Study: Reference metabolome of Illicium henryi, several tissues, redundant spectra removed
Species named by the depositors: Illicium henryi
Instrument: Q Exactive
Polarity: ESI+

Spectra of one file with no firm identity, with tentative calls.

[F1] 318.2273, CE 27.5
> 50 %: m/z 55.055 [C4H7+] / 83.050 [C5H7O+] / 87.081 [C5H11O+] / 131.049 [C9H7O+]
15–50 %: m/z 59.050 [C3H7O+] / 67.055 [C5H7+] / 73.065 [C4H9O+] / 79.055 [C6H7+] / 81.070 [C6H9+] / 87.045 [C4H7O2+] / 91.055 [C7H7+] / 93.070 [C7H9+] / 95.086 [C7H11+] / 103.055 [C8H7+] / 104.058 / 105.070 [C8H9+] / 107.086 [C8H11+] / 132.052
Tentative composition C16H32NO5+. (p = 0.57)

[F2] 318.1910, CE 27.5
> 50 %: m/z 95.049 [C6H7O+] / 110.073
15–50 %: m/z 67.055 [C5H7+] / 71.050 [C4H7O+] / 79.055 [C6H7+] / 81.070 [C6H9+] / 83.050 [C5H7O+] / 85.065 [C5H9O+] / 91.055 [C7H7+] / 93.070 [C7H9+] / 95.086 [C7H11+] / 105.070 [C8H9+] / 107.086 [C8H11+] / 109.065 [C7H9O+] / 277.141
≤ 15 %: m/z 55.055 [C4H7+] / 97.065 [C6H9O+] / 109.101 [C8H13+]
Tentative composition C15H28NO6+. (p = 0.82)

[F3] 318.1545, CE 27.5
> 50 %: m/z 85.029 [C4H5O2+] / 121.065 [C8H9O+]
15–50 %: m/z 61.029 [C2H5O2+] / 69.034 [C4H5O+] / 97.029 [C5H5O2+] / 127.039 [C6H7O3+] / 145.049 [C6H9O4+]
≤ 15 %: m/z 57.034 / 73.029 [C3H5O2+] / 81.034 [C5H5O+] / 91.039 / 99.044 [C5H7O2+] / 103.055 / 109.029 [C6H5O2+] / 163.060 / 180.087 [C6H14NO5+] / 187.075 [C12H11O2+] / 229.086
[M+NH4]+ of C14H20O7; a weak lead is Salidroside, OCC1OC(OCCc2ccc(O)cc2)C(O)C(O)C1O or something close to it. Class: Organooxygen compounds. (p = 0.68).
Candidates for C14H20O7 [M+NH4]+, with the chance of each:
- Salidroside, OCC1OC(OCCc2ccc(O)cc2)C(O)C(O)C1O (0.68)
- OCCc1ccc(OC2OC(CO)C(O)C(O)C2O)cc1 (0.09)
- something else (0.23)

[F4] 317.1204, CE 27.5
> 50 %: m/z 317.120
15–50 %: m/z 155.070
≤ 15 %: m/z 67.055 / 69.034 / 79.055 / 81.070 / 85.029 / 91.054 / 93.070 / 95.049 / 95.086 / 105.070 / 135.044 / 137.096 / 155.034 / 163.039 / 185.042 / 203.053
Small ions: 105.070 C8H9+, 95.086 C7H11+, 95.049 C6H7O+, 93.070 C7H9+, 91.054 C7H7+, 85.029 C4H5O2+, 81.070 C6H9+, 79.055 C6H7+.

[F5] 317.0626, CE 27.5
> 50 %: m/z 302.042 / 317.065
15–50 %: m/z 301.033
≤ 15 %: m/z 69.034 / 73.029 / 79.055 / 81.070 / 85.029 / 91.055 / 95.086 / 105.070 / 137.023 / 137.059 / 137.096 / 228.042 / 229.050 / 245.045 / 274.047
Small ions: 137.023 C7H5O3+, 105.070 C8H9+, 95.086 C7H11+, 91.055 C7H7+, 85.029 C4H5O2+, 81.070 C6H9+, 79.055 C6H7+, 69.034 C4H5O+.

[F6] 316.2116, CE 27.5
> 50 %: m/z 93.070 [C7H9+] / 137.060 [C8H9O2+] / 181.122 [C11H17O2+]
15–50 %: m/z 67.055 [C5H7+] / 79.055 [C6H7+] / 81.070 [C6H9+] / 91.055 [C7H7+] / 95.086 [C7H11+] / 105.070 [C8H9+] / 107.086 [C8H11+] / 109.065 [C7H9O+] / 109.102 [C8H13+] / 119.086 [C9H11+] / 121.101 [C9H13+] / 131.086 [C10H11+] / 152.083 [C9H12O2+•] / 163.112 [C11H15O+] / 247.130
[M+NH4]+ of C16H26O5; a weak lead is CC1CCC2C(C)C(CO)OC3OC4(C)CCC1C32OO4 or something close to it. (p = 0.51).
Candidates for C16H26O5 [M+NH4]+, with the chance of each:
- Artemether, COC1OC2OC3(C)CCC4C(C)CCC(C1C)C24OO3 (0.30)
- CC1CCC2(C)C(C)C(O)OC3OC4(C)CCC1C32OO4 (0.10)
- CC1CCC2C(C)C(CO)OC3OC4(C)CCC1C32OO4 (0.09)
- CC1CCC2C(C)C(O)OC3OC4(C)CCCC1C32OO4 (0.09)
- CC1C(CCO)OC2OC3(C)CCC4CCCC1C42OO3 (0.06)
- something else (0.36)

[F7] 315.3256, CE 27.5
> 50 %: m/z 55.055 [C4H7+] / 57.071 [C4H9+] / 69.071 [C5H9+] / 83.086 [C6H11+] / 97.102 [C7H13+]
15–50 %: m/z 71.086 [C5H11+] / 111.117 [C8H15+]
≤ 15 %: m/z 53.003 / 67.055 / 81.070 [C6H9+] / 85.102 [C6H13+] / 93.070 / 95.086 / 103.054 / 107.086 / 119.086 / 125.132 [C9H17+] / 131.049
Tentative composition C20H43O2+. (p = 0.70)

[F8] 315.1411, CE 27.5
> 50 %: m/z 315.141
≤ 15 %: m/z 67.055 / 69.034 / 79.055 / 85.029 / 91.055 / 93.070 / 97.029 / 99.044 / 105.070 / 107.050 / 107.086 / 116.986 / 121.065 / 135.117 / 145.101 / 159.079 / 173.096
Tentative formulas, best first: C19H23O2S+ 0.63; C13H24NaO7+ 0.14. If C19H23O2S+: main product ions: 173.096 C12H13O+, 145.101 C11H13+, 135.117 C10H15+, 121.065 C8H9O+, 107.086 C8H11+, 107.050 C7H7O+, 105.070 C8H9+, 99.044 C5H7O2+, 97.029 C5H5O2+, 93.070 C7H9+, 91.055 C7H7+, 85.029 C4H5O2+, 79.055 C6H7+, 69.034 C4H5O+, 67.055 C5H7+.

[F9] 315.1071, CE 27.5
> 50 %: m/z 151.075 [C9H11O2+] / 179.070 [C10H11O3+] / 225.075
15–50 %: m/z 105.070 [C8H9+] / 133.065 [C9H9O+] / 137.060 [C8H9O2+] / 167.070 [C9H11O3+] / 251.088
≤ 15 %: m/z 79.055 [C6H7+] / 91.055 [C7H7+] / 93.070 [C7H9+] / 119.049 [C8H7O+] / 136.052 [C8H8O2+•] / 165.055 [C9H9O3+] / 165.090 [C10H13O2+] / 209.080 [C11H13O4+] / 219.080 / 269.100
Likely formula C14H18O8 ([M+H]+, ion C14H19O8+). (p = 0.72)

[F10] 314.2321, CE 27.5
> 50 %: m/z 93.070 [C7H9+]
15–50 %: m/z 55.055 [C4H7+] / 83.086 [C6H11+] / 91.055 [C7H7+] / 111.081 [C7H11O+]
≤ 15 %: m/z 53.039 [C4H5+] / 55.019 [C3H3O+] / 67.055 [C5H7+] / 69.070 / 71.050 / 79.055 / 81.070 [C6H9+] / 85.065 / 95.049 [C6H7O+] / 105.045 / 105.070 / 107.086
Likely formula C17H28O4 ([M+NH4]+, ion C17H32NO4+). (p = 0.87)

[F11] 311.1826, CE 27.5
> 50 %: m/z 311.182 [C15H28NaO5+ (precursor)]
≤ 15 %: m/z 69.070 [C5H9+] / 81.071 [C6H9+] / 93.070 [C7H9+] / 121.101 [C9H13+] / 123.835 / 129.871 / 141.052 [C5H10NaO3+] / 241.141 [C11H22NaO4+]
Tentative composition C15H28NaO5+. (p = 0.74)

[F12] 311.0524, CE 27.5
> 50 %: m/z 113.096 / 173.020 [C8H6NaO3+] / 311.052 [C15H12NaO6+ (precursor)]
15–50 %: m/z 57.034 [C3H5O+] / 95.086 / 137.059 [C8H9O2+] / 139.039 [C7H7O3+]
≤ 15 %: m/z 69.034 [C4H5O+] / 73.065 / 85.029 [C4H5O2+] / 91.055 [C7H7+] / 97.029 [C5H5O2+] / 105.070 [C8H9+] / 131.107 / 149.060 [C9H9O2+] / 177.066 / 247.180 / 293.188
Tentative composition C15H12NaO6+. (p = 0.59).
Candidates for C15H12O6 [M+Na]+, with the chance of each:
- 2',3,4,4',6'-pentahydroxychalcone, O=C(C=Cc1ccc(O)c(O)c1)c1c(O)cc(O)cc1O (0.29)
- something else (0.71)

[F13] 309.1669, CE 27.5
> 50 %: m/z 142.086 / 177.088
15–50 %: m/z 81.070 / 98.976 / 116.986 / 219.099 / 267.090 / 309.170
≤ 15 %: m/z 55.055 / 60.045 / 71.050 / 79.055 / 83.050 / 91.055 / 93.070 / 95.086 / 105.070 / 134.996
Small ions: 142.086 C7H12NO2+, 105.070 C8H9+, 95.086 C7H11+, 93.070 C7H9+, 91.055 C7H7+, 83.050 C5H7O+, 81.070 C6H9+, 79.055 C6H7+, 60.045 C2H6NO+.

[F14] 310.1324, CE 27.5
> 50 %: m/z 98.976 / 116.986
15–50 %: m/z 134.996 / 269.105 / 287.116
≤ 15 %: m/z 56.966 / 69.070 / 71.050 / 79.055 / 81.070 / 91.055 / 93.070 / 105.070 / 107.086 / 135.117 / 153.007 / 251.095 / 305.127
Small ions: 135.117 C10H15+, 107.086 C8H11+, 93.070 C7H9+, 79.055 C6H7+.

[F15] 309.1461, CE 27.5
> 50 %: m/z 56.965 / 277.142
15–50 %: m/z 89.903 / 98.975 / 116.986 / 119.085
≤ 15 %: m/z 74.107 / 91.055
Small ions: 119.085 C9H11+, 91.055 C7H7+.

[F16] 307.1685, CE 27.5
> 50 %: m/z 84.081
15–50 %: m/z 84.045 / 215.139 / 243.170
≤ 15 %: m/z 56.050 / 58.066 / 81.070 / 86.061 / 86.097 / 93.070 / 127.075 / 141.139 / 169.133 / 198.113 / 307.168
Tentative formulas, best first: C13H27N2O4S+ 0.24. Small ions: 141.139 C8H17N2+, 86.097 C5H12N+, 86.061 C4H8NO+, 84.081 C5H10N+, 84.045 C4H6NO+. Commonly read as 84.081 (lysine or pipecolate immonium), 84.045 (glutamate or glutamine fragment), though other structures fit.

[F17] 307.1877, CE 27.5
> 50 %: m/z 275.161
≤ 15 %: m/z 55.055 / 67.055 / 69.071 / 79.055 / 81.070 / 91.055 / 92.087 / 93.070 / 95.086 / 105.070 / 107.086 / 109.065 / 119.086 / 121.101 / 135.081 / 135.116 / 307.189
Losses from the precursor: CH4O to 275.161. Small ions: 105.070 C8H9+, 95.086 C7H11+, 93.070 C7H9+, 81.070 C6H9+, 79.055 C6H7+.

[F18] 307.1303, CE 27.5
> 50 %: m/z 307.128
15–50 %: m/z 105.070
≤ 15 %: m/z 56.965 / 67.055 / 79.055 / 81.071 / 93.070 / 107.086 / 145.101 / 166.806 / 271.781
Small ions: 145.101 C11H13+, 107.086 C8H11+, 105.070 C8H9+, 93.070 C7H9+, 81.071 C6H9+, 79.055 C6H7+.

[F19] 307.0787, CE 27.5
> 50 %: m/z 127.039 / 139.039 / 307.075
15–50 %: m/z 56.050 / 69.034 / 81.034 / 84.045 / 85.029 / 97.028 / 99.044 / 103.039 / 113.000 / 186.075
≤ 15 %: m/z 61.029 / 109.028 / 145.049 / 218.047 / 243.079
Small ions: 139.039 C7H7O3+, 127.039 C6H7O3+, 109.028 C6H5O2+, 103.039 C4H7O3+, 99.044 C5H7O2+, 97.028 C5H5O2+, 85.029 C4H5O2+, 84.045 C4H6NO+, 81.034 C5H5O+, 69.034 C4H5O+. Commonly read as 84.045 (glutamate or glutamine fragment), though other structures fit.

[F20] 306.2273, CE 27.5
> 50 %: m/z 81.070 [C6H9+] / 93.070 [C7H9+] / 95.049 [C6H7O+] / 97.065 [C6H9O+] / 107.086 [C8H11+] / 109.101 [C8H13+] / 153.091 [C9H13O2+] / 171.101 / 253.179
15–50 %: m/z 67.055 [C5H7+] / 69.071 [C5H9+] / 95.086 [C7H11+] / 105.070 [C8H9+] / 111.081 [C7H11O+] / 123.044 [C7H7O2+] / 153.018 / 154.021 / 167.106 [C10H15O2+]
Tentative composition C15H32NO5+. (p = 0.59)

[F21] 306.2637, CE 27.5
> 50 %: m/z 88.076 [C4H10NO+] / 214.216 [C13H28NO+] / 306.264 [C16H36NO4+ (precursor)]
15–50 %: m/z 132.102 [C6H14NO2+] / 258.242
≤ 15 %: m/z 56.050 [C3H6N+] / 57.071 [C4H9+] / 58.066 [C3H8N+] / 60.045 [C2H6NO+] / 71.086 [C5H11+] / 72.081 [C4H10N+] / 74.061 [C3H8NO+] / 86.061 [C4H8NO+] / 100.076 [C5H10NO+] / 104.071 [C4H10NO2+] / 162.113 [C7H16NO3+] / 166.107 [C6H16NO4+] / 288.253 [C16H34NO3+]
Tentative composition C16H36NO4+. (p = 0.89).
Candidates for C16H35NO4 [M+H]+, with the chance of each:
- 3-[decyl(2,3-dihydroxypropyl)amino]propane-1,2-diol, CCCCCCCCCCN(CC(O)CO)CC(O)CO (0.09)
- CCCCCCCCCC[N+]([O-])(CCO)CCOCCO (in silico) (0.06)
- something else (0.85)

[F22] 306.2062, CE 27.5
> 50 %: m/z 306.206 [C18H28NO3+ (precursor)]
≤ 15 %: m/z 69.071 [C5H9+] / 81.070 [C6H9+] / 93.070 [C7H9+] / 95.086 [C7H11+] / 107.086 [C8H11+] / 109.101 [C8H13+] / 110.060 [C6H8NO+] / 116.034 [C4H6NO3+] / 121.101 [C9H13+] / 135.117 [C10H15+] / 156.065 [C7H10NO3+] / 182.081 [C9H12NO3+] / 208.096 [C11H14NO3+] / 218.154 [C14H20NO+] / 222.112 [C12H16NO3+] / 263.151 [C15H21NO3+•] / 264.159 [C15H22NO3+]
Likely formula C18H27NO3 ([M+H]+, ion C18H28NO3+). (p = 0.72)

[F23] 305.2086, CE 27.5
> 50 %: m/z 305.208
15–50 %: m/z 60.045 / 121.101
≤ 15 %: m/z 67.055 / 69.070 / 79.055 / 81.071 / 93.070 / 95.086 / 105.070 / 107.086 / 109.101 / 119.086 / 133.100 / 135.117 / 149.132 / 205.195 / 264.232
Small ions: 149.132 C11H17+, 135.117 C10H15+, 121.101 C9H13+, 109.101 C8H13+, 107.086 C8H11+, 105.070 C8H9+, 95.086 C7H11+, 93.070 C7H9+, 81.071 C6H9+, 79.055 C6H7+, 69.070 C5H9+.

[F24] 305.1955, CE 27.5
> 50 %: m/z 81.070 [C6H9+] / 91.055 [C7H7+] / 93.070 [C7H9+] / 95.049 [C6H7O+] / 105.070 [C8H9+] / 107.086 [C8H11+] / 119.086 [C9H11+]
15–50 %: m/z 55.055 [C4H7+] / 67.055 [C5H7+] / 71.050 [C4H7O+] / 79.055 [C6H7+] / 83.050 [C5H7O+] / 95.086 [C7H11+] / 109.065 [C7H9O+] / 121.101 [C9H13+] / 131.086 [C10H11+] / 133.101 [C10H13+] / 145.101 [C11H13+]
Tentative composition C15H29O6+. (p = 0.88)

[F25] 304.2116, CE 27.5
> 50 %: m/z 221.153 [C14H21O2+]
15–50 %: m/z 105.070 [C8H9+] / 119.086 [C9H11+] / 133.101 [C10H13+] / 145.101 [C11H13+] / 147.080 [C10H11O+] / 147.117 [C11H15+] / 161.096 [C11H13O+] / 175.148 [C13H19+] / 203.143 [C14H19O+]
≤ 15 %: m/z 81.070 [C6H9+] / 93.070 [C7H9+] / 95.086 [C7H11+] / 131.086 [C10H11+] / 133.064 [C9H9O+] / 143.085 [C11H11+] / 149.023 / 161.132 [C12H17+]
Tentative composition C15H30NO5+. Class: Prenol lipids. (p = 0.59)
